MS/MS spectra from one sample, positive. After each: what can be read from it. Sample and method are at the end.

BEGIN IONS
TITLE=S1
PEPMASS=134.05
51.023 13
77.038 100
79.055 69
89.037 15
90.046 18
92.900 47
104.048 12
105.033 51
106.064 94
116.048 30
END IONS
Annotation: Likely inorganic or metal-containing ion. A better scan would help confirm this. RT = 296 s

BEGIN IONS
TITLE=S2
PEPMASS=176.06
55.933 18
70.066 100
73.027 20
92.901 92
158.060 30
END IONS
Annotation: Likely inorganic or metal-containing ion. A better scan would help confirm this. RT = 296 s

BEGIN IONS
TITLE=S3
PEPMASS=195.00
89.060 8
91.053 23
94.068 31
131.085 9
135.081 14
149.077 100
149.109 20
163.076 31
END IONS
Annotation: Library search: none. No formula scored well. RT = 295 s

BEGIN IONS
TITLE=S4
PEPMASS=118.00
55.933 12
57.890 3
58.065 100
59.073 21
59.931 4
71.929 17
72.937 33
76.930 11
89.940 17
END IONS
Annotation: Likely inorganic or metal-containing ion. RT = 299 s

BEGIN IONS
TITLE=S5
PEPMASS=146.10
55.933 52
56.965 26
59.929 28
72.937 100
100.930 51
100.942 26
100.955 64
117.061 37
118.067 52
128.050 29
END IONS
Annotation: Likely inorganic or metal-containing ion. RT = 299 s

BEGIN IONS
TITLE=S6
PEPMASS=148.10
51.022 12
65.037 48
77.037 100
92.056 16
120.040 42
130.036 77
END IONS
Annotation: Likely inorganic or metal-containing ion. A better scan would help confirm this. RT = 296 s

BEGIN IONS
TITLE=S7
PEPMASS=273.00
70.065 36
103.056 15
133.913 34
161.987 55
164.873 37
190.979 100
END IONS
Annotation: Likely inorganic or metal-containing ion. A better scan would help confirm this. RT = 300 s

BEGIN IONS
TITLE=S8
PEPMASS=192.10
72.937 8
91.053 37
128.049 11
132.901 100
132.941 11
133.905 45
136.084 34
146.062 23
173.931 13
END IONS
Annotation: Likely inorganic or metal-containing ion. A better scan would help confirm this. RT = 299 s

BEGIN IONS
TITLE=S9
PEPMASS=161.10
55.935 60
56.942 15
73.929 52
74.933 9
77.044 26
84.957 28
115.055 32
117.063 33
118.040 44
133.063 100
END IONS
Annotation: Likely inorganic or metal-containing ion. A better scan would help confirm this. RT = 299 s

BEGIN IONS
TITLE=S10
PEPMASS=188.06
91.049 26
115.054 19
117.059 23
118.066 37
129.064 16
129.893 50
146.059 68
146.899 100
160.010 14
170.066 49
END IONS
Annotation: Likely inorganic or metal-containing ion. A better scan would help confirm this. RT = 301 s

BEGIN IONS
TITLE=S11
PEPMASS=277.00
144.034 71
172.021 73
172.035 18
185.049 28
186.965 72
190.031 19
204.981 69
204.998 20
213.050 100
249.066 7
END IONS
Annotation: Likely inorganic or metal-containing ion. A better scan would help confirm this. RT = 300 s

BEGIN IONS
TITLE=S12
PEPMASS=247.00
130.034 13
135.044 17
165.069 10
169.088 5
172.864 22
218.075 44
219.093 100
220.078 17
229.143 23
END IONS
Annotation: Likely inorganic or metal-containing ion. A better scan would help confirm this. RT = 300 s

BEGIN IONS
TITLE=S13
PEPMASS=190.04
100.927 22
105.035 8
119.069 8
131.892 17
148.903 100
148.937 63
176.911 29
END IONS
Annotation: Likely inorganic or metal-containing ion. RT = 298 s

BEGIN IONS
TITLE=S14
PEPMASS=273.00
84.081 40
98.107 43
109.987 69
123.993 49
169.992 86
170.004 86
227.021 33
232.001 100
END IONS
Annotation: Likely inorganic or metal-containing ion. A better scan would help confirm this. The spectrum may be mixed. RT = 295 s

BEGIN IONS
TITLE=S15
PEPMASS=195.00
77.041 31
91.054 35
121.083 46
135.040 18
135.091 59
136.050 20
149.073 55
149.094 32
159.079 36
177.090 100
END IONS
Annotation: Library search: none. No formula scored well. RT = 297 s

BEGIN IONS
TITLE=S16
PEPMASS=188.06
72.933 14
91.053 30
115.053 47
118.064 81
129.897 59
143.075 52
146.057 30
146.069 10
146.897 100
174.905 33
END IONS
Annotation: Likely inorganic or metal-containing ion. A better scan would help confirm this. RT = 296 s

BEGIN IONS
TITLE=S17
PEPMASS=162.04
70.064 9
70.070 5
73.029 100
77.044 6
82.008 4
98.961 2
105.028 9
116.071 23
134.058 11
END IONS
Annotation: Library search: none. No formula scored well. Small ions: 73.029 C3H5O2+. RT = 295 s

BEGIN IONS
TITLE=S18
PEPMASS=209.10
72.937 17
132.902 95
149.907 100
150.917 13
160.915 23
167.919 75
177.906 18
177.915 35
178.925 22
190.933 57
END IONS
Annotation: Likely inorganic or metal-containing ion. RT = 300 s

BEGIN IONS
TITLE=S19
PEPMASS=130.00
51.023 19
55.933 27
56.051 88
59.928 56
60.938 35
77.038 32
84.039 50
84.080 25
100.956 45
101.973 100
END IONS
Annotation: Likely inorganic or metal-containing ion. A better scan would help confirm this. RT = 300 s

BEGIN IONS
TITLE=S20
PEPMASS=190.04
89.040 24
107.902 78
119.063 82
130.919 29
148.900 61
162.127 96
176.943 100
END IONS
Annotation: Likely inorganic or metal-containing ion. A better scan would help confirm this. RT = 296 s

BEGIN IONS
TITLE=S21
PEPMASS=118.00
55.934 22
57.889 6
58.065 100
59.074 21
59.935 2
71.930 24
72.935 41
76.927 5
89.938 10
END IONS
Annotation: Likely inorganic or metal-containing ion. RT = 297 s

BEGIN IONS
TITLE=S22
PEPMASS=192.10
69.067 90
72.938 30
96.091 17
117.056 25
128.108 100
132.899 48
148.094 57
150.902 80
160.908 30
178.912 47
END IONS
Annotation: Likely inorganic or metal-containing ion. A better scan would help confirm this. RT = 296 s

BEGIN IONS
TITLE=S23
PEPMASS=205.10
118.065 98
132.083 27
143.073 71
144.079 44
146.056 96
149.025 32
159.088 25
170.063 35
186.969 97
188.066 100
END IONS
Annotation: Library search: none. No formula scored well. RT = 297 s

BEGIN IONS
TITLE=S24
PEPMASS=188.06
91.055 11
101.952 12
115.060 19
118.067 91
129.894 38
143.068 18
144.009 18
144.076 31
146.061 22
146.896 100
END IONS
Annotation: Likely inorganic or metal-containing ion. A better scan would help confirm this. RT = 298 s

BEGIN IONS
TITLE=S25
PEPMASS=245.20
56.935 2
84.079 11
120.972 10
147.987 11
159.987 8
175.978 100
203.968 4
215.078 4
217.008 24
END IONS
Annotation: Likely inorganic or metal-containing ion. RT = 300 s

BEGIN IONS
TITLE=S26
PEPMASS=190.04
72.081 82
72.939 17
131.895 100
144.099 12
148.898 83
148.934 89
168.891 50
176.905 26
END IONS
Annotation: Likely inorganic or metal-containing ion. RT = 301 s

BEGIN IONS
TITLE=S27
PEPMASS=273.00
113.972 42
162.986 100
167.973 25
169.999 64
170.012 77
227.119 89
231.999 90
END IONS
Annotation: Likely inorganic or metal-containing ion. A better scan would help confirm this. RT = 298 s

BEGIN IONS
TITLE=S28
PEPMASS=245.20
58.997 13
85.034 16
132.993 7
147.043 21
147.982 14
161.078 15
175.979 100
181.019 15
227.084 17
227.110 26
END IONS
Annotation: Likely inorganic or metal-containing ion. A better scan would help confirm this. RT = 295 s

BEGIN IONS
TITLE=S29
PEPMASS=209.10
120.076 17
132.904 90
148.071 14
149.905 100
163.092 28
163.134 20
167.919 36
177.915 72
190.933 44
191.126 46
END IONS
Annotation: Likely inorganic or metal-containing ion. RT = 297 s

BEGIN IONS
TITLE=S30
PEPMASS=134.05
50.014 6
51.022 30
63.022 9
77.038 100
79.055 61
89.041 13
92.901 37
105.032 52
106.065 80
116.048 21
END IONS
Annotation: Likely inorganic or metal-containing ion. A better scan would help confirm this. RT = 299 s

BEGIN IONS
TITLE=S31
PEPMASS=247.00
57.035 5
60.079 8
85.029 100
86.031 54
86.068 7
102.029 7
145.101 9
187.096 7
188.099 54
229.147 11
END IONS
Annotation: Likely inorganic or metal-containing ion. A better scan would help confirm this. RT = 298 s

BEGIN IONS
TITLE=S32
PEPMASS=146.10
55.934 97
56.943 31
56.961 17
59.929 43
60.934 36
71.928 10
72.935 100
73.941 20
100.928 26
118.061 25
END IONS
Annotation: Likely inorganic or metal-containing ion. RT = 296 s

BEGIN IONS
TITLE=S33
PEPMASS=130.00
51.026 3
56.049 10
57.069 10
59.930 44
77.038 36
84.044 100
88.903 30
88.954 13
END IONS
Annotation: Likely inorganic or metal-containing ion. A better scan would help confirm this. RT = 297 s

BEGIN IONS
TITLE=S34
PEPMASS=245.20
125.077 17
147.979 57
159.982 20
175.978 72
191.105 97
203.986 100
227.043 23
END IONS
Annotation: Likely inorganic or metal-containing ion. A better scan would help confirm this. RT = 298 s

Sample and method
Organism: Mus musculus
MS platform: ABI Sciex 5600 TripleTOF
This injection: genotype: Ahr knockout (Ahr-/-); treatment: none (chow diet); material: serum; chromatography: Reversed phase; ACQUITY UPLC BEH C18 (100 x 2.1mm,1.7um)
Project: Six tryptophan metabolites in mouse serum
